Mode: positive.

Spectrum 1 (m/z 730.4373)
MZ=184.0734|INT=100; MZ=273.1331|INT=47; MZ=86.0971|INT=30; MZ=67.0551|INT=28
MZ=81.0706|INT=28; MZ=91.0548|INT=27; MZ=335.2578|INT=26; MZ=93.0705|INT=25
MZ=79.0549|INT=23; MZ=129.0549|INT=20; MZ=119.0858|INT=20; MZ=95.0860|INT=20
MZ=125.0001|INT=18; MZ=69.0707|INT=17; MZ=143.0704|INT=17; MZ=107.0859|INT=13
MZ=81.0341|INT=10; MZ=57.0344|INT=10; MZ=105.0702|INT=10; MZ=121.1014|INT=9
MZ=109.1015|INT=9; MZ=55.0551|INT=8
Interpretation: Small ions: 143.0704 C7H11O3+, 129.0549 C6H9O3+, 121.1014 C9H13+, 119.0858 C9H11+, 109.1015 C8H13+, 107.0859 C8H11+, 105.0702 C8H9+, 95.0860 C7H11+, 93.0705 C7H9+, 91.0548 C7H7+. Formula: undetermined. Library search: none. CE 27.5.

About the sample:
Organism listed for the study: Bergenia purpurascens
MS platform: Q Exactive
Project: Reference metabolome of Bergenia purpurascens, several tissues, redundant spectra removed
